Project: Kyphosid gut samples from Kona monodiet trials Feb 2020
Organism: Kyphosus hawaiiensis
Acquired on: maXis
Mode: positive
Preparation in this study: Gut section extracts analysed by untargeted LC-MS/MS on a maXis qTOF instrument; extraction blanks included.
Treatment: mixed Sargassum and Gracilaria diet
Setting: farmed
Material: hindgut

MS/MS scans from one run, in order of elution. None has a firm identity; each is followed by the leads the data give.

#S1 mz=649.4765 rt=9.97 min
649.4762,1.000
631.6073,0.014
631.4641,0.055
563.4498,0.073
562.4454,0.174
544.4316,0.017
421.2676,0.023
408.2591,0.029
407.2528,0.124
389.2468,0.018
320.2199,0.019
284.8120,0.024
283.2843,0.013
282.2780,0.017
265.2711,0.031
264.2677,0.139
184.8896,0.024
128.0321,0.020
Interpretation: Ion formula probably C35H66N2NaO7+. The call may need more than this one scan. (p = 0.54).
Ranked candidates for C35H66N2O7 [M+Na]+: CCCCCCCCCCCCCCC(=O)OC(CCCCCCC)CCCCCCC(=O)NCC(=O)NC(CO)C(=O)O: 5% | CC(C)CCCCCCCCCCCC(=O)OC(CCCCCCCCCC(C)C)CC(=O)NCC(=O)NC(CO)C(=O)O (in silico): 5% | something else: 90%
Annotated peaks: 649.4762 precursor | 631.4641 C35H64N2NaO6+ loss of H2O | 544.4316 C32H59NNaO4+ | 421.2676 C21H38N2NaO5+ | 407.2528 C20H36N2NaO5+ | 320.2199 C17H31NNaO3+ | 282.2780 C18H36NO+ | 264.2677 C18H34N+ | 128.0321 C3H7NNaO3+

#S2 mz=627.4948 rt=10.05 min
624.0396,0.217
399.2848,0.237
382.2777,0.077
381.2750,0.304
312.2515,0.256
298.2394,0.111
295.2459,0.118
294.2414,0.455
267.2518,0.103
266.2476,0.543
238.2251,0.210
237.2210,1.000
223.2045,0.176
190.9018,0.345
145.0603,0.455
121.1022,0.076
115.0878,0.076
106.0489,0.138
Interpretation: Ion C35H67N2O7+, likely [M+H]+ of C35H66N2O7; structure open. Class: Carboxylic acids and derivatives. (p = 0.97).
Ranked candidates for C35H66N2O7 [M+H]+: NAGlySer 14:0/16:0, CCCCCCCCCCCCCC(=O)OC(CCCCCCCC)CCCCCCC(=O)NCC(=O)NC(CO)C(=O)O: 10% | CC(C)CCCCCCCCCCC(=O)OC(CCCCCCCCCCC(C)C)CC(=O)NCC(=O)NC(CO)C(=O)O (in silico): 5% | CCCCCCCCCCCCCCC(=O)OC(CCCCCCC)CCCCCCC(=O)NCC(=O)NC(CO)C(=O)O: 4% | CCCCCCCCCCCCCC(=O)OC(CCCCCCCCCCCCC)CC(=O)NCC(=O)NC(CO)C(=O)O (in silico): 4% | something else: 77%
Annotated peaks: 399.2848 C21H39N2O5+ | 381.2750 C21H37N2O4+ | 298.2394 C20H30N2+• | 294.2414 C18H32NO2+ | 266.2476 C17H32NO+ | 237.2210 C16H29O+ | 145.0603 C5H9N2O3+ | 106.0489 C3H8NO3+

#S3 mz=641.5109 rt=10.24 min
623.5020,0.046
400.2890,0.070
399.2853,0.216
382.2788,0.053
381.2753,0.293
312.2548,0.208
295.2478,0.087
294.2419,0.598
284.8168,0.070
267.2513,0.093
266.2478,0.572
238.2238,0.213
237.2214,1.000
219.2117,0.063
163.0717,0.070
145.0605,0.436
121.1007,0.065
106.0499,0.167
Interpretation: Ion C36H69N2O7+, likely [M+H]+ of C36H68N2O7; structure open. Class: Carboxylic acids and derivatives. (p = 1.00).
Ranked candidates for C36H68N2O7 [M+H]+: Topostin D (D640), CCCCCCCCCCCCCC(CC(=O)NCC(=O)NC(CO)C(=O)O)OC(=O)CCCCCCCCCCCC(C)C: 21% | CC(C)CCCCCCCCCCCC(=O)OC(CCCCCCCCCCC(C)C)CC(=O)NCC(=O)NC(CO)C(=O)O: 20% | NAGlySer 15:0/16:0, CCCCCCCCCCCCCCC(=O)OC(CCCCCCCC)CCCCCCC(=O)NCC(=O)NC(CO)C(=O)O: 13% | something else: 46%
Annotated peaks: 623.5020 C36H67N2O6+ loss of H2O | 399.2853 C21H39N2O5+ | 381.2753 C21H37N2O4+ | 312.2548 C21H32N2+• | 294.2419 C18H32NO2+ | 266.2478 C17H32NO+ | 237.2214 C16H29O+ | 219.2117 C16H27+ | 163.0717 C5H11N2O4+ | 145.0605 C5H9N2O3+ | 121.1007 C9H13+ | 106.0499 C3H8NO3+

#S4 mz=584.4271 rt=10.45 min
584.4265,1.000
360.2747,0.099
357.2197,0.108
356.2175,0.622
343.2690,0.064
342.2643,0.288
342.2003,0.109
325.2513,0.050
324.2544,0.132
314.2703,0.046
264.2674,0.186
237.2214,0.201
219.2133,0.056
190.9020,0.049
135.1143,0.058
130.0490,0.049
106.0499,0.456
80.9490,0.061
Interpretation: By mass alone: 106.0499 C3H8NO3+.

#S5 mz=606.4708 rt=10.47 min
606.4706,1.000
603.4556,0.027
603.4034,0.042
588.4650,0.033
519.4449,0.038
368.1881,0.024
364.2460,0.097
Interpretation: Ion formula probably C34H65NNaO6+.
